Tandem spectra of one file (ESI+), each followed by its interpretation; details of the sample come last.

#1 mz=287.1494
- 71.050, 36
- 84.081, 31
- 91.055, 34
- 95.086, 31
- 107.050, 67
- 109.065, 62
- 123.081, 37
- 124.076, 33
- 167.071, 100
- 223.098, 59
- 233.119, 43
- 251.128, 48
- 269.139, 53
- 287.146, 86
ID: Precursor loses H2O to 269.139, 2 H2O to 251.128, 3 H2O to 233.119. Low-mass fragments fit 124.076 C7H10NO+, 123.081 C8H11O+, 109.065 C7H9O+, 107.050 C7H7O+, 95.086 C7H11+, 91.055 C7H7+, 84.081 C5H10N+, 71.050 C4H7O+. Commonly read as 91.055 (benzyl or tropylium), 84.081 (lysine or pipecolate immonium), though other structures fit. No formula scored well. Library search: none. tR 6.3 min.

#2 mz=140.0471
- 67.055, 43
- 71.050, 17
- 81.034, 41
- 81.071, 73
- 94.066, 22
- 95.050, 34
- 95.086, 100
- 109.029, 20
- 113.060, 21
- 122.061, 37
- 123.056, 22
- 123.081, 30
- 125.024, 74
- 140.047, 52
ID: Low-mass fragments fit 125.024 C6H5O3+, 109.029 C6H5O2+, 95.050 C6H7O+, 81.034 C5H5O+, 71.050 C4H7O+. No formula scored well. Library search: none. tR 6.3 min.

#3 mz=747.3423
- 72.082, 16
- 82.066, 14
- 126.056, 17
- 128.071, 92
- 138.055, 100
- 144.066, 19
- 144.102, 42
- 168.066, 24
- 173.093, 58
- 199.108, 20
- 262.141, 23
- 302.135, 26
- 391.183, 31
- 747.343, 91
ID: Ion C31H51N6O15+, likely [M+H]+ of C31H50N6O15; structure open. Confidence 0.75. tR 6.3 min.
Peak formulas, by exact mass: m/z 747.343 C31H51N6O15+ (precursor) | m/z 302.135 C12H20N3O6+ | m/z 262.141 C10H20N3O5+ | m/z 199.108 C9H15N2O3+ | m/z 173.093 C7H13N2O3+ | m/z 168.066 C8H10NO3+ | m/z 144.102 C7H14NO2+ | m/z 144.066 C6H10NO3+ | m/z 138.055 C7H8NO2+ | m/z 128.071 C6H10NO2+ | m/z 126.056 C6H8NO2+ | m/z 82.066 C5H8N+ | m/z 72.082 C4H10N+

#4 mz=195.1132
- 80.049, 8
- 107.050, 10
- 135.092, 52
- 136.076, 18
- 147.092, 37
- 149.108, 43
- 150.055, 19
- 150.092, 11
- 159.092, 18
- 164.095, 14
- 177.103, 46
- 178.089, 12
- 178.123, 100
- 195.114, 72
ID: Composition C10H15N2O2+; not identified further. Confidence 0.98. tR 6.2 min.
Peak formulas, by exact mass: m/z 195.114 C10H15N2O2+ (precursor) | m/z 177.103 C10H13N2O+ loss of H2O | m/z 164.095 C9H12N2O+• | m/z 159.092 C10H11N2+ loss of 2 H2O | m/z 150.092 C9H12NO+ loss of CH3NO | m/z 150.055 C8H8NO2+ loss of C2H7N | m/z 149.108 C9H13N2+ loss of CH2O2 | m/z 147.092 C9H11N2+ loss of CH4O2 | m/z 136.076 C8H10NO+ loss of C2H5NO | m/z 135.092 C8H11N2+ loss of C2H4O2 | m/z 107.050 C7H7O+ loss of C3H8N2O | m/z 80.049 C5H6N+

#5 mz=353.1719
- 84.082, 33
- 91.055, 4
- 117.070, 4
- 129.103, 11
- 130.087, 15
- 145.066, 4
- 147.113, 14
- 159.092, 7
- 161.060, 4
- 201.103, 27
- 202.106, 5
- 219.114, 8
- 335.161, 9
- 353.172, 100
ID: Ion C17H25N2O6+, likely [M+H]+ of C17H24N2O6; structure open. A better scan would help confirm this. Confidence 0.79. tR 6.4 min.
Peak formulas, by exact mass: m/z 353.172 C17H25N2O6+ (precursor) | m/z 219.114 C12H15N2O2+ | m/z 201.103 C12H13N2O+ | m/z 161.060 C10H9O2+ | m/z 159.092 C10H11N2+ | m/z 147.113 C6H15N2O2+ | m/z 145.066 C10H9O+ | m/z 130.087 C6H12NO2+ | m/z 129.103 C6H13N2O+ | m/z 117.070 C9H9+ | m/z 91.055 C7H7+ | m/z 84.082 C5H10N+

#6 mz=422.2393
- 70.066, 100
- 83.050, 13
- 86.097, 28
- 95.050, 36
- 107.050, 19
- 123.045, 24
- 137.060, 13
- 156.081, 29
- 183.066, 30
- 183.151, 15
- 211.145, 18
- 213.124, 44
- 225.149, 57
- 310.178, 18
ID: Low-mass fragments fit 123.045 C7H7O2+, 107.050 C7H7O+, 95.050 C6H7O+, 86.097 C5H12N+. Commonly read as 86.097 (leucine or isoleucine immonium), though other structures fit. No formula scored well. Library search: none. tR 6.2 min.

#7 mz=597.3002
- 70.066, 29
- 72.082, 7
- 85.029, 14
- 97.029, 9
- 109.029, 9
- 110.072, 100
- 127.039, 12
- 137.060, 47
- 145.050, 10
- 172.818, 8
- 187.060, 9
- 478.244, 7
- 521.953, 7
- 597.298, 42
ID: Low-mass fragments fit 145.050 C6H9O4+, 137.060 C8H9O2+, 127.039 C6H7O3+, 110.072 C5H8N3+, 109.029 C6H5O2+, 97.029 C5H5O2+, 85.029 C4H5O2+, 70.066 C4H8N+. Commonly read as 110.072 (histidine immonium), 70.066 (proline immonium), though other structures fit. No formula scored well. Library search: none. tR 6.3 min.

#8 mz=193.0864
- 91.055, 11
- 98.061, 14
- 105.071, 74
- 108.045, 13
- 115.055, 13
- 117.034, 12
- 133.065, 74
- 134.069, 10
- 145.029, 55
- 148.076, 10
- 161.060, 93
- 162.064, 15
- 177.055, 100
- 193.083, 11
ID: Likely Sinapyl alcohol, COc1cc(C=CCO)cc(OC)c1O or a close isomer (C11H14O4, [M+H-H2O]+). Confidence 0.71. tR 6.3 min.
Possible structures for C11H14O4 [M+H-H2O]+ (probability): Sinapyl alcohol, COc1cc(C=CCO)cc(OC)c1O (25%) | something else (75%)
Peak formulas, by exact mass: m/z 177.055 C10H9O3+ loss of CH4 | m/z 161.060 C10H9O2+ loss of CH4O | m/z 145.029 C9H5O2+ loss of C2H8O | m/z 133.065 C9H9O+ loss of C2H4O2 | m/z 117.034 C8H5O+ loss of C3H8O2 | m/z 115.055 C9H7+ loss of C2H6O3 | m/z 105.071 C8H9+ loss of C3H4O3 | m/z 91.055 C7H7+

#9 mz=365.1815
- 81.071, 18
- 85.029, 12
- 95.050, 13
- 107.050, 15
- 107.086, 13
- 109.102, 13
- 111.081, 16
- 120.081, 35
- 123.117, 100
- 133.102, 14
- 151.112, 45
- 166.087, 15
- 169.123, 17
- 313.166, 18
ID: Low-mass fragments fit 169.123 C10H17O2+, 151.112 C10H15O+, 133.102 C10H13+, 123.117 C9H15+, 120.081 C8H10N+, 111.081 C7H11O+, 109.102 C8H13+, 107.086 C8H11+, 107.050 C7H7O+, 95.050 C6H7O+, 85.029 C4H5O2+, 81.071 C6H9+. Commonly read as 120.081 (phenylalanine immonium), though other structures fit. No formula scored well. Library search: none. tR 6.3 min.

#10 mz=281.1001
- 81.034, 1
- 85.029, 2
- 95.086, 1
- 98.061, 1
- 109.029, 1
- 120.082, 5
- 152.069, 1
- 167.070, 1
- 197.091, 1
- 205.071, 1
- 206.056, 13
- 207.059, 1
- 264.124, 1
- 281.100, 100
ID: Low-mass fragments fit 120.082 C8H10N+, 109.029 C6H5O2+, 98.061 C5H8NO+, 85.029 C4H5O2+. Commonly read as 120.082 (phenylalanine immonium), though other structures fit. No formula scored well. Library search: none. tR 6.3 min.

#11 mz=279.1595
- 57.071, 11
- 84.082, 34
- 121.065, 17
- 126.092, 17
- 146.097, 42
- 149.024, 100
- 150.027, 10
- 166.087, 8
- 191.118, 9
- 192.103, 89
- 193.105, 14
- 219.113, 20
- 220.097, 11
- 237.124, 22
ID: Low-mass fragments fit 149.024 C8H5O3+, 146.097 C10H12N+, 126.092 C7H12NO+, 121.065 C8H9O+, 84.082 C5H10N+. Commonly read as 149.024 (phthalate), 84.082 (lysine or pipecolate immonium), though other structures fit. No formula scored well. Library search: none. tR 6.3 min.

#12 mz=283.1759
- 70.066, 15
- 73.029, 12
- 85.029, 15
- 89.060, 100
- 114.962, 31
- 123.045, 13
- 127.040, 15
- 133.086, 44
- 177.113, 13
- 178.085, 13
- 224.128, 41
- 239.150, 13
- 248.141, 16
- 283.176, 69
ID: Low-mass fragments fit 133.086 C6H13O3+, 89.060 C4H9O2+, 73.029 C3H5O2+, 70.066 C4H8N+. Commonly read as 133.086 (polyethylene glycol unit), 89.060 (polyethylene glycol unit), 70.066 (proline immonium), though other structures fit. No formula scored well. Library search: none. tR 6.4 min.

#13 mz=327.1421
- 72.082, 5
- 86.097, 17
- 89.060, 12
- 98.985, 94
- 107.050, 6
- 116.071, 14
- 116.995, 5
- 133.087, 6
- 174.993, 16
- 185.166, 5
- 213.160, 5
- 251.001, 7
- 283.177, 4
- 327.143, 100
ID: Low-mass fragments fit 133.087 C6H13O3+, 116.071 C5H10NO2+, 107.050 C7H7O+, 89.060 C4H9O2+, 86.097 C5H12N+. Commonly read as 86.097 (leucine or isoleucine immonium), though other structures fit. No formula scored well. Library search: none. tR 6.3 min.

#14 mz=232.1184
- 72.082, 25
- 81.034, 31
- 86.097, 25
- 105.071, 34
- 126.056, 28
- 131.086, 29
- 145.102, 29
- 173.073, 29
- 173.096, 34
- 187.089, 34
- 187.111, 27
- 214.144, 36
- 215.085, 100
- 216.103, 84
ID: Ion formula probably C10H18NO5+. This ion alone may not settle the call. Much of the strong signal is not assigned to this ion. tR 6.2 min.

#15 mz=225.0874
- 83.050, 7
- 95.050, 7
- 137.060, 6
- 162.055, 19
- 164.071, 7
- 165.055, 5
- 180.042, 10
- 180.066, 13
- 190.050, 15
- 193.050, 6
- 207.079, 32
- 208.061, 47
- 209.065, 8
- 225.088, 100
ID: Ion C10H13N2O4+, likely [M+H]+ of C10H12N2O4; structure open. Confidence 0.74. tR 6.3 min.
Peak formulas, by exact mass: m/z 225.088 C10H13N2O4+ (precursor) | m/z 208.061 C10H10NO4+ loss of NH3 | m/z 190.050 C10H8NO3+ loss of H2O + NH3 | m/z 180.066 C9H10NO3+ loss of CH3NO | m/z 180.042 C9H8O4+• | m/z 165.055 C9H9O3+ loss of CH4N2O | m/z 164.071 C9H10NO2+ loss of CH3NO2 | m/z 162.055 C9H8NO2+ loss of CH5NO2 | m/z 137.060 C8H9O2+ loss of C2H4N2O2 | m/z 95.050 C6H7O+ | m/z 83.050 C5H7O+

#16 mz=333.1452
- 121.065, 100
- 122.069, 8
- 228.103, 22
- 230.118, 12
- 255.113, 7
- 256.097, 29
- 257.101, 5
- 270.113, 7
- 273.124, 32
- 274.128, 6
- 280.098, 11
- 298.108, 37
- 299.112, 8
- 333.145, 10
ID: Ion formula probably C17H21N2O5+. Confidence 0.79. tR 6.3 min.
Peak formulas, by exact mass: m/z 333.145 C17H21N2O5+ (precursor) | m/z 280.098 C17H14NO3+ loss of 2 H2O + NH3 | m/z 273.124 C15H17N2O3+ loss of C2H4O2 | m/z 270.113 C16H16NO3+ loss of CH5NO2 | m/z 256.097 C15H14NO3+ loss of C2H7NO2 | m/z 255.113 C15H15N2O2+ loss of C2H6O3 | m/z 230.118 C14H16NO2+ | m/z 228.103 C14H14NO2+ | m/z 121.065 C8H9O+

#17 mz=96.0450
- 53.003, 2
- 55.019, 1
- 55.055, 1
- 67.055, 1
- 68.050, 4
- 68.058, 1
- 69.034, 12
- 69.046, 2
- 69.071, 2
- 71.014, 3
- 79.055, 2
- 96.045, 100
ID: Precursor loses HCN to 69.034, CO to 68.050. No formula scored well. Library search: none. tR 6.2 min.

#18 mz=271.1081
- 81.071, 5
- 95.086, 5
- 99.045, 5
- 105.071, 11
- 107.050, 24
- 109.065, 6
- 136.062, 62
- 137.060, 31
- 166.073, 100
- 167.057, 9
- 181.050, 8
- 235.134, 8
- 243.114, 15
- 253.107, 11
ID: Composition C15H15N2O3+; not identified further. This ion alone may not settle the call. tR 6.2 min.

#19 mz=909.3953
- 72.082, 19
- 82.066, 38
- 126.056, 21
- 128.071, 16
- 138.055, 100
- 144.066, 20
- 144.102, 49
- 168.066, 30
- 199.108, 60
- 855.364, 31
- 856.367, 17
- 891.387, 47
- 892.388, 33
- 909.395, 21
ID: Precursor loses H2O to 891.387. Low-mass fragments fit 168.066 C8H10NO3+, 144.102 C7H14NO2+, 144.066 C6H10NO3+, 138.055 C7H8NO2+, 128.071 C6H10NO2+, 126.056 C6H8NO2+, 82.066 C5H8N+, 72.082 C4H10N+. No formula scored well. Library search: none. tR 6.3 min.

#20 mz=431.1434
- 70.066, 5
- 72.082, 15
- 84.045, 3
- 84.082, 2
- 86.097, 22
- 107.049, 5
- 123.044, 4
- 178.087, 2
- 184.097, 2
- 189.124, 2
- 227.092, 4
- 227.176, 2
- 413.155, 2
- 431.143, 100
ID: Ion C16H28KN2O9+, likely [M+K]+ of C16H28N2O9; structure open. This ion alone may not settle the call. Confidence 0.83. tR 6.2 min.
Peak formulas, by exact mass: m/z 431.143 C16H28KN2O9+ (precursor) | m/z 227.176 C12H23N2O2+ | m/z 227.092 C11H15O5+ | m/z 189.124 C8H17N2O3+ | m/z 184.097 C9H14NO3+ | m/z 178.087 C10H12NO2+ | m/z 123.044 C7H7O2+ | m/z 107.049 C7H7O+ | m/z 86.097 C5H12N+ | m/z 84.082 C5H10N+ | m/z 84.045 C4H6NO+ | m/z 72.082 C4H10N+ | m/z 70.066 C4H8N+

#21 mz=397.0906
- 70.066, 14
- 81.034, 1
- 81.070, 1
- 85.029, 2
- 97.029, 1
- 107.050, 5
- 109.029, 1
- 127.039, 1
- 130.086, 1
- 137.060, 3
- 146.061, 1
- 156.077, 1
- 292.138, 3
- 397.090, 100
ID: Low-mass fragments fit 146.061 C9H8NO+, 127.039 C6H7O3+, 109.029 C6H5O2+, 107.050 C7H7O+, 97.029 C5H5O2+, 85.029 C4H5O2+, 81.070 C6H9+, 81.034 C5H5O+. No formula scored well. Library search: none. tR 6.4 min.

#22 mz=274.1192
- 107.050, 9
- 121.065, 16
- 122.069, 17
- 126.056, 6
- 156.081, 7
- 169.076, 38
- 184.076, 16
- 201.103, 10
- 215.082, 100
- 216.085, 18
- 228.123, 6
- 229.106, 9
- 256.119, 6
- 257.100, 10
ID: Ion formula probably C14H16N3O3+. This ion alone may not settle the call. Confidence 0.77. tR 6.3 min.
Peak formulas, by exact mass: m/z 215.082 C12H11N2O2+ loss of C2H5NO | m/z 201.103 C12H13N2O+ loss of C2H3NO2 | m/z 184.076 C12H10NO+ loss of C2H6N2O2 | m/z 169.076 C11H9N2+ | m/z 156.081 C11H10N+ | m/z 126.056 C6H8NO2+ | m/z 121.065 C8H9O+ | m/z 107.050 C7H7O+

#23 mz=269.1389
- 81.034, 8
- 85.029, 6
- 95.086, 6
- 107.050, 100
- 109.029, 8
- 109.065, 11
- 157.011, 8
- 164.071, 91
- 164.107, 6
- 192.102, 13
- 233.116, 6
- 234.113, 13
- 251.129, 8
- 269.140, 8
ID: Ion formula probably C14H21O5+. Much of the strong signal is not assigned to this ion. tR 6.3 min.

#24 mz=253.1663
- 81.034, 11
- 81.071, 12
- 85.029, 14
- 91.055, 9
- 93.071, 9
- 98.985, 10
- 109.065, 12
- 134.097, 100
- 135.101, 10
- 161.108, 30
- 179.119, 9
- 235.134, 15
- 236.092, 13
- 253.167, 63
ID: [M+H]+ of C12H20N4O2; a weak lead is Hexazinone, CN(C)c1nc(=O)n(C2CCCCC2)c(=O)n1C or something close to it. The call may need more than this one scan. Confidence 0.53. tR 6.3 min.
Possible structures for C12H20N4O2 [M+H]+ (probability): Hexazinone, CN(C)c1nc(=O)n(C2CCCCC2)c(=O)n1C (41%) | something else (59%)
Peak formulas, by exact mass: m/z 253.167 C12H21N4O2+ (precursor) | m/z 179.119 C10H15N2O+ loss of C2H6N2O | m/z 161.108 C10H13N2+ loss of C2H8N2O2 | m/z 134.097 C9H12N+ | m/z 109.065 C7H9O+ | m/z 93.071 C7H9+ | m/z 91.055 C7H7+ | m/z 85.029 C4H5O2+ | m/z 81.071 C6H9+ | m/z 81.034 C5H5O+

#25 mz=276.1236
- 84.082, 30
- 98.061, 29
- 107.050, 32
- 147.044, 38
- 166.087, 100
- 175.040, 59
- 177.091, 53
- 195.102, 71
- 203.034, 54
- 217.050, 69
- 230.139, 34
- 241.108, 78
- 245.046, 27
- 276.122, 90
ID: Precursor loses C3H9N to 217.050. Low-mass fragments fit 107.050 C7H7O+, 98.061 C5H8NO+, 84.082 C5H10N+. Commonly read as 84.082 (lysine or pipecolate immonium), though other structures fit. No formula scored well. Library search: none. tR 6.3 min.

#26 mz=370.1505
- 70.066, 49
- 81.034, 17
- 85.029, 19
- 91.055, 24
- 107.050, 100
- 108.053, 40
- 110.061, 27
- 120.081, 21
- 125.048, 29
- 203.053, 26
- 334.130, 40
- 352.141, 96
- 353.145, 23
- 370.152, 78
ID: Ion C17H24NO8+, likely [M+H]+ of C17H23NO8; structure open. Confidence 0.77. tR 6.3 min.
Peak formulas, by exact mass: m/z 370.152 C17H24NO8+ (precursor) | m/z 352.141 C17H22NO7+ loss of H2O | m/z 334.130 C17H20NO6+ loss of 2 H2O | m/z 125.048 C6H7NO2+• | m/z 120.081 C8H10N+ | m/z 110.061 C6H8NO+ | m/z 107.050 C7H7O+ | m/z 91.055 C7H7+ | m/z 85.029 C4H5O2+ | m/z 81.034 C5H5O+ | m/z 70.066 C4H8N+

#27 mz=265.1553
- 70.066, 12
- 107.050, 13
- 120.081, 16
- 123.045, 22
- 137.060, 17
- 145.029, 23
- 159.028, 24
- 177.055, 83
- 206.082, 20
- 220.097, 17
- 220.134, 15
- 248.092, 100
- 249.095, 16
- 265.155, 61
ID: Composition C14H21N2O3+; not identified further. Confidence 1.00. tR 6.4 min.
Peak formulas, by exact mass: m/z 265.155 C14H21N2O3+ (precursor) | m/z 220.134 C13H18NO2+ loss of CH3NO | m/z 220.097 C12H14NO3+ loss of C2H7N | m/z 206.082 C11H12NO3+ loss of C3H9N | m/z 177.055 C10H9O3+ loss of C4H12N2 | m/z 145.029 C9H5O2+ | m/z 137.060 C8H9O2+ | m/z 123.045 C7H7O2+ | m/z 120.081 C8H10N+ | m/z 107.050 C7H7O+ | m/z 70.066 C4H8N+

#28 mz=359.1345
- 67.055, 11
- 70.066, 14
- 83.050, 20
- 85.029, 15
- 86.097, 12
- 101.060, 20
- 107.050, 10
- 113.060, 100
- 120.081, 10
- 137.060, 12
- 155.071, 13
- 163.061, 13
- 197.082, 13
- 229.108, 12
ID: Precursor loses C6H10O5 to 197.082. Low-mass fragments fit 163.061 C6H11O5+, 155.071 C8H11O3+, 120.081 C8H10N+, 113.060 C6H9O2+, 107.050 C7H7O+, 101.060 C5H9O2+, 86.097 C5H12N+, 85.029 C4H5O2+, 83.050 C5H7O+, 70.066 C4H8N+. No formula scored well. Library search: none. tR 6.4 min.

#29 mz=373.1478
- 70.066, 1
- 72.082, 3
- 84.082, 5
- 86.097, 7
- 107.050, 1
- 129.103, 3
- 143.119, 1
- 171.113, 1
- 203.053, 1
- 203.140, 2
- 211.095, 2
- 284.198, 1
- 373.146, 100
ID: Precursor loses C6H10O5 to 211.095. Low-mass fragments fit 171.113 C8H15N2O2+, 143.119 C7H15N2O+, 129.103 C6H13N2O+, 107.050 C7H7O+, 86.097 C5H12N+, 84.082 C5H10N+, 72.082 C4H10N+, 70.066 C4H8N+. Commonly read as 86.097 (leucine or isoleucine immonium), 84.082 (lysine or pipecolate immonium), though other structures fit. Formula candidates: C13H21N6O7+ (95% of fragment height). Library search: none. tR 6.3 min.

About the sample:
Sample origin: Cyrtopodium glutiniferum
Mass spectrometer: Q Exactive Plus
Preparation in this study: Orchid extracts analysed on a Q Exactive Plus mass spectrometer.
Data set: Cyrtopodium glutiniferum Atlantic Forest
